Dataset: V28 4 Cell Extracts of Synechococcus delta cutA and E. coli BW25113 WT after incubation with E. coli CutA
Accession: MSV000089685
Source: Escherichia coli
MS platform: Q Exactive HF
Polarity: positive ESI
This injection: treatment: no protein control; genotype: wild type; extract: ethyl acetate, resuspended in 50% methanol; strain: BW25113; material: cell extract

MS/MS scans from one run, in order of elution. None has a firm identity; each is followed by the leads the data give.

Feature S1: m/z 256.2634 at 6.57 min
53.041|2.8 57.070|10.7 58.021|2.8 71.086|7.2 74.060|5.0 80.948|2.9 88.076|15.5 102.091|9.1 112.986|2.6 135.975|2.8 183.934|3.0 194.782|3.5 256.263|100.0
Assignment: Likely Palmitamide, CCCCCCCCCCCCCCCC(N)=O or a close isomer (C16H33NO, [M+H]+). Estimated probability 0.81.
Assigned peaks: 57.070 C4H9+; 71.086 C5H11+; 74.060 C3H8NO+; 88.076 C4H10NO+; 102.091 C5H12NO+; 256.263 C16H34NO+ precursor
Ranked candidates for C16H33NO [M+H]+: Palmitamide, CCCCCCCCCCCCCCCC(N)=O 0.43; not listed 0.57

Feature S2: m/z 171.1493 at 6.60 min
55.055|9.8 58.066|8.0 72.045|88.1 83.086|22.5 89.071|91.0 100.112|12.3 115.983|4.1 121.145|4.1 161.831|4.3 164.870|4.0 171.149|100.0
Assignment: Ion C9H19N2O+, likely [M+H]+ of C9H18N2O; structure open. Estimated probability 0.89.
Assigned peaks: 55.055 C4H7+; 58.066 C3H8N+; 72.045 C3H6NO+ (loss of C6H13N); 83.086 C6H11+ (loss of C3H8N2O); 89.071 C3H9N2O+ (loss of C6H10); 100.112 C6H14N+ (loss of C3H5NO); 171.149 C9H19N2O+ precursor
Ranked candidates for C9H18N2O [M+H]+: 3-Cyclohexyl-1,1-dimethylurea, CN(C)C(=O)NC1CCCCC1 0.28; not listed 0.72

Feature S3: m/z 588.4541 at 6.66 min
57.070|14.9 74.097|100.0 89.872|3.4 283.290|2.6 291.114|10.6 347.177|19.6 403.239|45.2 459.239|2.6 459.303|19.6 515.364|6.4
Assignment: By mass alone: 74.097 C4H12N+, 57.070 C4H9+.

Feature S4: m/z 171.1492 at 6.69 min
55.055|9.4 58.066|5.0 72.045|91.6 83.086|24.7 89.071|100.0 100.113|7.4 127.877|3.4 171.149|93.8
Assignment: Ion C9H19N2O+, likely [M+H]+ of C9H18N2O; structure open. Estimated probability 0.90.
Assigned peaks: 55.055 C4H7+; 58.066 C3H8N+; 72.045 C3H6NO+ (loss of C6H13N); 83.086 C6H11+ (loss of C3H8N2O); 89.071 C3H9N2O+ (loss of C6H10); 100.113 C6H14N+ (loss of C3H5NO); 171.149 C9H19N2O+ precursor
Ranked candidates for C9H18N2O [M+H]+: 3-Cyclohexyl-1,1-dimethylurea, CN(C)C(=O)NC1CCCCC1 0.28; not listed 0.72

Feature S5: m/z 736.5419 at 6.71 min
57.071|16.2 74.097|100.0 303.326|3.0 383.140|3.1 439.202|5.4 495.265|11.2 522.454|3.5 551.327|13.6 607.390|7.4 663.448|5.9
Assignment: Ranked ion formulas (unconfirmed): C39H80NO7P2+ 0.11. By mass alone: 74.097 C4H12N+.

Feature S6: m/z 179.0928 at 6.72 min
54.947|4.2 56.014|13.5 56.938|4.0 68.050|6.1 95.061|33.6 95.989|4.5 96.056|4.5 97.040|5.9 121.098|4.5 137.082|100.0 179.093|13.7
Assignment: Ion C8H11N4O+, likely [M+H]+ of C8H10N4O; structure open. Estimated probability 0.89.
Assigned peaks: 56.014 C2H2NO+; 68.050 C4H6N+; 95.061 C5H7N2+ (loss of C3H4N2O); 96.056 C4H6N3+ (loss of C4H5NO); 97.040 C4H5N2O+ (loss of C4H6N2); 137.082 C6H9N4+ (loss of C2H2O); 179.093 C8H11N4O+ precursor

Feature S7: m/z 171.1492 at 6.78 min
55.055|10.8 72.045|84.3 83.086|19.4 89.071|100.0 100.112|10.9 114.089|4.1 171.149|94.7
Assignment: Ion C9H19N2O+, likely [M+H]+ of C9H18N2O; structure open. Estimated probability 0.90.
Assigned peaks: 55.055 C4H7+; 72.045 C3H6NO+ (loss of C6H13N); 83.086 C6H11+ (loss of C3H8N2O); 89.071 C3H9N2O+ (loss of C6H10); 100.112 C6H14N+ (loss of C3H5NO); 171.149 C9H19N2O+ precursor
Ranked candidates for C9H18N2O [M+H]+: 3-Cyclohexyl-1,1-dimethylurea, CN(C)C(=O)NC1CCCCC1 0.28; not listed 0.72

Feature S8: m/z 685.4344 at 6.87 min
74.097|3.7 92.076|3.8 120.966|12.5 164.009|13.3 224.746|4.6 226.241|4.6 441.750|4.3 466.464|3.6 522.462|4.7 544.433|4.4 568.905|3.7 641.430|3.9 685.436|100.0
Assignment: The ion is C42H63NaO4P+. Another ion of the same compound would help confirm this.

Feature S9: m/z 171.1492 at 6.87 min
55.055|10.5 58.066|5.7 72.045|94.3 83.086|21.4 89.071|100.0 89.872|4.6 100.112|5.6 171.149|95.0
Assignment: Ion C9H19N2O+, likely [M+H]+ of C9H18N2O; structure open. Estimated probability 0.90.
Assigned peaks: 55.055 C4H7+; 58.066 C3H8N+; 72.045 C3H6NO+ (loss of C6H13N); 83.086 C6H11+ (loss of C3H8N2O); 89.071 C3H9N2O+ (loss of C6H10); 100.112 C6H14N+ (loss of C3H5NO); 171.149 C9H19N2O+ precursor
Ranked candidates for C9H18N2O [M+H]+: 3-Cyclohexyl-1,1-dimethylurea, CN(C)C(=O)NC1CCCCC1 0.28; not listed 0.72

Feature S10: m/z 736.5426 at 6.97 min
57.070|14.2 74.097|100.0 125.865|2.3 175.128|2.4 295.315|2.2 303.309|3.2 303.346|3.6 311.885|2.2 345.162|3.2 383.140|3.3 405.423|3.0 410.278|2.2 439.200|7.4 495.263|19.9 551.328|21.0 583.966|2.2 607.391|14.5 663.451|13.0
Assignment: Ranked ion formulas (unconfirmed): C39H80NO7P2+ 0.08. By mass alone: 74.097 C4H12N+.

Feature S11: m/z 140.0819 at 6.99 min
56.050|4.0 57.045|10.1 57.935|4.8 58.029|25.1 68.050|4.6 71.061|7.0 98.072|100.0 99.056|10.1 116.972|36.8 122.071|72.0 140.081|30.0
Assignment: Ion C6H10N3O+, likely [M+H]+ of C6H9N3O; structure open. Estimated probability 0.83.
Assigned peaks: 57.045 C2H5N2+ (loss of C4H5NO); 58.029 C2H4NO+ (loss of C4H6N2); 68.050 C4H6N+ (loss of C2H4N2O); 71.061 C3H7N2+ (loss of C3H3NO); 98.072 C4H8N3+ (loss of C2H2O); 99.056 C4H7N2O+ (loss of C2H3N); 122.071 C6H8N3+ (loss of H2O); 140.081 C6H10N3O+ precursor

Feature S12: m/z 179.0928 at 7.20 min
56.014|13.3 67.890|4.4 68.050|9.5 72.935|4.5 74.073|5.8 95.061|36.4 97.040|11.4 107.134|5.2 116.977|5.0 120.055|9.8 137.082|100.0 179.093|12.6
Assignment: Ion C8H11N4O+, likely [M+H]+ of C8H10N4O; structure open. Estimated probability 0.88.
Assigned peaks: 56.014 C2H2NO+; 68.050 C4H6N+; 95.061 C5H7N2+ (loss of C3H4N2O); 97.040 C4H5N2O+ (loss of C4H6N2); 120.055 C6H6N3+ (loss of C2H5NO); 137.082 C6H9N4+ (loss of C2H2O); 179.093 C8H11N4O+ precursor

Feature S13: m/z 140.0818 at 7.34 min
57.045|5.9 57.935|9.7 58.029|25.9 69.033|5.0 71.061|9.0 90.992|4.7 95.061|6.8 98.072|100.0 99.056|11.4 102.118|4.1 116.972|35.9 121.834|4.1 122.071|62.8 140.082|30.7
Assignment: Ion C6H10N3O+, likely [M+H]+ of C6H9N3O; structure open. Estimated probability 0.82.
Assigned peaks: 57.045 C2H5N2+ (loss of C4H5NO); 58.029 C2H4NO+ (loss of C4H6N2); 71.061 C3H7N2+ (loss of C3H3NO); 95.061 C5H7N2+ (loss of CH3NO); 98.072 C4H8N3+ (loss of C2H2O); 99.056 C4H7N2O+ (loss of C2H3N); 122.071 C6H8N3+ (loss of H2O); 140.082 C6H10N3O+ precursor

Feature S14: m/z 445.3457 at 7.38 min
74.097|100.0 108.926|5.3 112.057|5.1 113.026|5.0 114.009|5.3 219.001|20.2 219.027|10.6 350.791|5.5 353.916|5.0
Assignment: Ranked ion formulas (unconfirmed): C24H49N2O3S+ 0.18. By mass alone: 74.097 C4H12N+.

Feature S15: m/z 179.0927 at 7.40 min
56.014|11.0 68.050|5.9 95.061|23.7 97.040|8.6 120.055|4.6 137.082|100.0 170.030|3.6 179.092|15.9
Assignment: Ion C8H11N4O+, likely [M+H]+ of C8H10N4O; structure open. Estimated probability 0.90.
Assigned peaks: 56.014 C2H2NO+; 68.050 C4H6N+; 95.061 C5H7N2+ (loss of C3H4N2O); 97.040 C4H5N2O+ (loss of C4H6N2); 120.055 C6H6N3+ (loss of C2H5NO); 137.082 C6H9N4+ (loss of C2H2O); 179.092 C8H11N4O+ precursor
